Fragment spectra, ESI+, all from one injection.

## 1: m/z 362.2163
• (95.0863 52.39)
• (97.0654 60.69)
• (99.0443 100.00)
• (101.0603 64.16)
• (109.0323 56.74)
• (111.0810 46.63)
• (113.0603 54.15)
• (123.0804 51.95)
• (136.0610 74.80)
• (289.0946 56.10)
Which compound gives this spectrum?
Tentative composition C17H32NO7+. (p = 0.84). Elutes at 748 s. CE 30.

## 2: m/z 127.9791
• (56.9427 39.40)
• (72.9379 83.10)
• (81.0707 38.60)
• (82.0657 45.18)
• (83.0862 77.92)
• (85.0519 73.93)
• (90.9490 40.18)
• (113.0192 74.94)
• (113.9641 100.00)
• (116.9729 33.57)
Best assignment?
Likely inorganic or metal-containing ion. (p = 0.80). Elutes at 749 s. CE 30.

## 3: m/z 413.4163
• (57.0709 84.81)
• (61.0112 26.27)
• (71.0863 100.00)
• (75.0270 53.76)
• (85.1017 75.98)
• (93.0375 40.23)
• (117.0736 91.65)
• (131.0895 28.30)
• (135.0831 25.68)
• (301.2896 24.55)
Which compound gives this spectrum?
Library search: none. No formula scored well. Fragments with one fitting formula: 85.1017 C6H13+, 71.0863 C5H11+. Elutes at 750 s. CE 30.

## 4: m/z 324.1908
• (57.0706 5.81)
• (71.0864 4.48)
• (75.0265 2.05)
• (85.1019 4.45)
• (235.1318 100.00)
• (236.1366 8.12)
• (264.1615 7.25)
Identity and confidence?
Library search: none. Ranked ion formulas (unconfirmed): C16H26N3O4+ (41% of fragment height). The first would be C16H25N3O4 as [M+H]+. Elutes at 750 s. CE 30.

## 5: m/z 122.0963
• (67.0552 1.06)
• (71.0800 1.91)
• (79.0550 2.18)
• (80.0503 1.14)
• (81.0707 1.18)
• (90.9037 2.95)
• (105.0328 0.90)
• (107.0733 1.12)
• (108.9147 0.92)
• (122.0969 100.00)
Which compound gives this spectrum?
Composition C8H12N+; not identified further. Elutes at 750 s. CE 30.

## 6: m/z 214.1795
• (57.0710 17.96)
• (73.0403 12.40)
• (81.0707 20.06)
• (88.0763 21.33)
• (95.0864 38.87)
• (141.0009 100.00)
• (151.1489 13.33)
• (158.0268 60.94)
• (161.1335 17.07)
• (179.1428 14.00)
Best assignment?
Composition C12H24NO2+; not identified further. (p = 1.00). Elutes at 750 s. CE 30.

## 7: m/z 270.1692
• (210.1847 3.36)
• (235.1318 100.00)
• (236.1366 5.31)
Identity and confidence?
Likely formula C14H20O4 ([M+NH4]+, ion C14H24NO4+). Elutes at 750 s. CE 30.

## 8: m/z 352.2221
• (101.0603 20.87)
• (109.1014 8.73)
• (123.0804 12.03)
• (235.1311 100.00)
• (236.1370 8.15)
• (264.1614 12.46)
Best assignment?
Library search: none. No formula scored well. Fragments with one fitting formula: 123.0804 C8H11O+, 109.1014 C8H13+, 101.0603 C5H9O2+. Elutes at 750 s. CE 30.

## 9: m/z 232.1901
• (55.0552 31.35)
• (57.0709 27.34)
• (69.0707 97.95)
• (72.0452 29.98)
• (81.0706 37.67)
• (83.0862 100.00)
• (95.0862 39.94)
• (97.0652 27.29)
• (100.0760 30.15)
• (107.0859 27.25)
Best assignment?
Main product ions: 83.0862 C6H11+, 69.0707 C5H9+. Likely formula C12H25NO3 ([M+H]+, ion C12H26NO3+). (p = 0.80). Elutes at 751 s. CE 30.

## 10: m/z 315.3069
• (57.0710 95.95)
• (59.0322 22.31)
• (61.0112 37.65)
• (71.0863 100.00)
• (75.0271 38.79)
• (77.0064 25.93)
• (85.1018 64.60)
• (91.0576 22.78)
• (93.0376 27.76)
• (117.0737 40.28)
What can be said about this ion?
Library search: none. No formula scored well. Fragments with one fitting formula: 85.1018 C6H13+. Elutes at 751 s. CE 30.

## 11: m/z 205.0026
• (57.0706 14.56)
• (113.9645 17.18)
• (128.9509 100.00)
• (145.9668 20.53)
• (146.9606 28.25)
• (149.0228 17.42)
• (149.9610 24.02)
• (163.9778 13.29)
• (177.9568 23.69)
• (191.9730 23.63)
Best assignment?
Likely inorganic or metal-containing ion. (p = 0.80). Elutes at 751 s. CE 30.

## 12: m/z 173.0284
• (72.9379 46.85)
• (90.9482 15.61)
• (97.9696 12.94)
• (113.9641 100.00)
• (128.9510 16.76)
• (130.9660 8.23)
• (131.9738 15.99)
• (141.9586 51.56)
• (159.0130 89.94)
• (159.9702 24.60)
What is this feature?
Likely inorganic or metal-containing ion. (p = 0.80). Elutes at 752 s. CE 30.

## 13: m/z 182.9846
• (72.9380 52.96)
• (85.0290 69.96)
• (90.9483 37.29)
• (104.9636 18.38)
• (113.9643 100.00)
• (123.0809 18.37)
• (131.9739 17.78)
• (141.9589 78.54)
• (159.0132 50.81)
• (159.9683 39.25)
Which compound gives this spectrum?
Likely inorganic or metal-containing ion. (p = 0.80). Elutes at 752 s. CE 30.

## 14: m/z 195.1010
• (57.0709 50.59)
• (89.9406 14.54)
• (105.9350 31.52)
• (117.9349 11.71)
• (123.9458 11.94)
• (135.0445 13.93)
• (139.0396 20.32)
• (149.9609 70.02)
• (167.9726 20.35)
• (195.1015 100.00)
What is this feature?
Likely formula C11H14O3 ([M+H]+, ion C11H15O3+). Elutes at 752 s. CE 30.

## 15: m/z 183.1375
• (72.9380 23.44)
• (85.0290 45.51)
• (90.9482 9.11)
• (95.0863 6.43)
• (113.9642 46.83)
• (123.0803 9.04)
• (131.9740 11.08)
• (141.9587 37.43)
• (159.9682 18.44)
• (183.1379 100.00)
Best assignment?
Assigned ions: 123.0803 C8H11O+, 95.0863 C7H11+, 85.0290 C4H5O2+. Likely formula C11H18O2 ([M+H]+, ion C11H19O2+). The spectrum may be mixed. Elutes at 752 s. CE 30.

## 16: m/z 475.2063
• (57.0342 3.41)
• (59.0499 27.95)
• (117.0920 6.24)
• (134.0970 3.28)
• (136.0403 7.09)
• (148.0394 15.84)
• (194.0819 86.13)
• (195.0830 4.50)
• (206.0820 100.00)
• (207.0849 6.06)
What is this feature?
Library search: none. Ranked ion formulas (unconfirmed): C24H31N2O8+ (70% of fragment height). Fragments with one fitting formula: 148.0394 C8H6NO2+. Elutes at 754 s. CE 30.

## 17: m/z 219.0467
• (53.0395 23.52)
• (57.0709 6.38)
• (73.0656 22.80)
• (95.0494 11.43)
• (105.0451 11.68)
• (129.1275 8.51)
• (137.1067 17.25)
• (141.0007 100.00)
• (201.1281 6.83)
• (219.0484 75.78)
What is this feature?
[M+H]+ of C12H10O2S, probably Diphenylsulfone, O=S(=O)(c1ccccc1)c1ccccc1. (p = 0.89). Elutes at 754 s. CE 30.
Chance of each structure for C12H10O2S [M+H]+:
- Diphenylsulfone, O=S(=O)(c1ccccc1)c1ccccc1 (0.89)
- something else (0.11)

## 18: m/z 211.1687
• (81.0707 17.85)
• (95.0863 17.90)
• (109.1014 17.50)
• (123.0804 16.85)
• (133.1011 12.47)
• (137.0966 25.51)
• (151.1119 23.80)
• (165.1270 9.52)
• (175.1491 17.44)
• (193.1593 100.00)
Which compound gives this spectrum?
Likely formula C13H22O2 ([M+H]+, ion C13H23O2+). (p = 0.89). Elutes at 754 s. CE 30.

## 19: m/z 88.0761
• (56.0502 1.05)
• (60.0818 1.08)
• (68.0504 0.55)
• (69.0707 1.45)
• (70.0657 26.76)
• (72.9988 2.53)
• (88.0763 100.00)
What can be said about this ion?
Composition C4H10NO+; not identified further. (p = 0.92). Elutes at 755 s. CE 30.
Chance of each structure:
- Diethanolamine, OCCNCCO as [M+H-H2O]+ (0.28)
- 1,2-dimethylaziridin-2-ol, CN1CC1(C)O as [M+H]+ (0.05)
- 2-(1-Aziridinyl)ethanol, OCCN1CC1 as [M+H]+ (0.04)
- something else (0.63)

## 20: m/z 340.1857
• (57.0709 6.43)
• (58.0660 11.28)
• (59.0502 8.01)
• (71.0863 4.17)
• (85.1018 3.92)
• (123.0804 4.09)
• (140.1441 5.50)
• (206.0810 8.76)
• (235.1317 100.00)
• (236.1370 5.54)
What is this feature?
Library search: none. Ranked ion formulas (unconfirmed): C16H26N3O5+ (49% of fragment height). The first would be C16H25N3O5 as [M+H]+. Fragments with one fitting formula: 140.1441 C9H18N+. Elutes at 755 s. CE 30.

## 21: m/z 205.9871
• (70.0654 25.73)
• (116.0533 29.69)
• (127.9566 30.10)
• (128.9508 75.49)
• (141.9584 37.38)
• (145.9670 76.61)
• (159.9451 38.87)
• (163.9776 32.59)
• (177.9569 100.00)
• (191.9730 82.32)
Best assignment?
Likely inorganic or metal-containing ion. (p = 0.80). Elutes at 755 s. CE 30.

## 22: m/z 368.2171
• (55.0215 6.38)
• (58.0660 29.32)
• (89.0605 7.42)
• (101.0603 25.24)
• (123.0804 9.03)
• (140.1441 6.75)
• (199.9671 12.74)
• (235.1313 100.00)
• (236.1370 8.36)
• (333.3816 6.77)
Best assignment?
Tentative composition C18H30N3O5+. This scan alone may not settle the call. Elutes at 755 s. CE 30.

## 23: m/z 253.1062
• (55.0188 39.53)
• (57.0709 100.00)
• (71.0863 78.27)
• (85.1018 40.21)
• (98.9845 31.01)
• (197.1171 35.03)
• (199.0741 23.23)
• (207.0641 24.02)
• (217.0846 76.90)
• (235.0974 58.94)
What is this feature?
Likely formula C13H16O5 ([M+H]+, ion C13H17O5+). (p = 0.90). Elutes at 757 s. CE 30.

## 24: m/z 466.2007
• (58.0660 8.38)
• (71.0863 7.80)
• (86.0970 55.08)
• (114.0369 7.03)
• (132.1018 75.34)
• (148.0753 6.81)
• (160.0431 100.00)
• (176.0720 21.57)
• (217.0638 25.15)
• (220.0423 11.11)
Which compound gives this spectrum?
Main product ions: 176.0720 C10H10NO2+, 160.0431 C6H10NO2S+, 132.1018 C6H14NO2+, 86.0970 C5H12N+. Likely formula C22H31N3O6S ([M+H]+, ion C22H32N3O6S+). Class: Carboxylic acids and derivatives. (p = 0.72). Elutes at 757 s. CE 30.
Chance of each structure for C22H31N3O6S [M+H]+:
- CC(C)CC(NC(=O)C(NC(=O)Cc1ccccc1)C1NC(C(=O)O)C(C)(C)S1)C(=O)O (in silico) (0.11)
- CC1(C)SC(C(NC(=O)Cc2ccccc2)C(=O)NCCCCCC(=O)O)NC1C(=O)O (0.04)
- CCC(C)C(NC(=O)C(NC(=O)Cc1ccccc1)C1NC(C(=O)O)C(C)(C)S1)C(=O)O (in silico) (0.03)
- something else (0.82)

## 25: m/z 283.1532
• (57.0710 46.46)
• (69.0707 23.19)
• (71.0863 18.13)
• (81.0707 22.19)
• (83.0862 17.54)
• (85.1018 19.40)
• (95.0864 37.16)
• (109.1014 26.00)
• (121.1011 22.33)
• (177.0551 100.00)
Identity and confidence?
Likely formula C15H22O5 ([M+H]+, ion C15H23O5+). (p = 0.85). Elutes at 757 s. CE 30.

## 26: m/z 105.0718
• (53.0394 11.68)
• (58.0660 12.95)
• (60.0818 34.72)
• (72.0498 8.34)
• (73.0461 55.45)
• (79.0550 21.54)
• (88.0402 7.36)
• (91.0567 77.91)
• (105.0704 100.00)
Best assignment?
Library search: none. No formula scored well. Mass differences fit CH4O to 73.0461. Fragments with one fitting formula: 79.0550 C6H7+. Elutes at 758 s. CE 30.

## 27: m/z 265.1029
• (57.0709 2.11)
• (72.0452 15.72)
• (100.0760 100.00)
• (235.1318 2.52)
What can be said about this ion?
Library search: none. Ranked ion formulas (unconfirmed): C9H17N2O7+ (48% of fragment height). Fragments with one fitting formula: 100.0760 C5H10NO+. Elutes at 758 s. CE 30.

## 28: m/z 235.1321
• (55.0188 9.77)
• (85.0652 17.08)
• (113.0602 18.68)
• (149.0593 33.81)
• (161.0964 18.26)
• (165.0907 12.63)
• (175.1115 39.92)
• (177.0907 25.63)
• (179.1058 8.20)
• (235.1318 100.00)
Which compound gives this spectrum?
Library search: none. No formula scored well. Mass differences fit C2H4O2 to 175.1115. Fragments with one fitting formula: 113.0602 C6H9O2+, 85.0652 C5H9O+. Elutes at 758 s. CE 30.

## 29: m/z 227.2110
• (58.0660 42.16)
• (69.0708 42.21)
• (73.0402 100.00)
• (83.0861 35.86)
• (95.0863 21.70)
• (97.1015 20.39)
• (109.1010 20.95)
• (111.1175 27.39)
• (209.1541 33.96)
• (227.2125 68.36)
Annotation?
Likely formula C13H26N2O ([M+H]+, ion C13H27N2O+). (p = 0.88). Elutes at 758 s. CE 30.

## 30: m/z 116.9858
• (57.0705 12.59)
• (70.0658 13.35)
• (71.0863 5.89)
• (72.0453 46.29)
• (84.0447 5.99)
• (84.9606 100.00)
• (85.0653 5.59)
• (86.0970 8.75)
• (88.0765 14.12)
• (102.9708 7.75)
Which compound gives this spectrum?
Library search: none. No formula scored well. Mass differences fit CH4O to 84.9606. Elutes at 759 s. CE 30.

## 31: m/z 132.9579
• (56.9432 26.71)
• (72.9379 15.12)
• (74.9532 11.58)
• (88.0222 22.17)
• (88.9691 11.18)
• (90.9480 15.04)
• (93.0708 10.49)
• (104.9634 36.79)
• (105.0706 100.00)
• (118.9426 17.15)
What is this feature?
Likely inorganic or metal-containing ion. This scan alone may not settle the call. (p = 0.78) The spectrum may be mixed. Elutes at 759 s. CE 30.

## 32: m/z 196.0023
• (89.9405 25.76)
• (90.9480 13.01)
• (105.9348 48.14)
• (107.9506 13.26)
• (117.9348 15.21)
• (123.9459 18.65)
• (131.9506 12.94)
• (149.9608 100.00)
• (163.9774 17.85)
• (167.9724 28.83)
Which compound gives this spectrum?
Likely inorganic or metal-containing ion. (p = 0.80). Elutes at 760 s. CE 30.

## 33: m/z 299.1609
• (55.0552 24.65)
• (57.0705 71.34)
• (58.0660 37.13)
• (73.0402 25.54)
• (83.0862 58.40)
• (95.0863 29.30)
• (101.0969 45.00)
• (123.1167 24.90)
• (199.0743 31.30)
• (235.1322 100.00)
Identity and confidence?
Fragments: 199.0743 C6H16O5P+, 101.0969 C6H13O+, 83.0862 C6H11+, 57.0705 C4H9+. Tentative composition C12H28O6P+. (p = 0.81). Elutes at 760 s. CE 30.

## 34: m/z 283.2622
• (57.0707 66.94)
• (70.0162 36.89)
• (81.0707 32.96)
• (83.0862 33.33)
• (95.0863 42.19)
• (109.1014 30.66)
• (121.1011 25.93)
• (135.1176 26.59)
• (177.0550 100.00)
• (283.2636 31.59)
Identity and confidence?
Likely formula C18H34O2 ([M+H]+, ion C18H35O2+). (p = 0.84). Elutes at 761 s. CE 30.

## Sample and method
Source: Homo sapiens
Mass spectrometer: Agilent 6545 QTOF
Run details: genotype: control (empty vector); extract: 80% methanol; material: breast cancer cells; strain: MDA-MB-231; chromatography: Reversed phase; Agilent InfityLab Poroshell 120 SB-C18 (100 x 2.1mm, 2.7um)
Study: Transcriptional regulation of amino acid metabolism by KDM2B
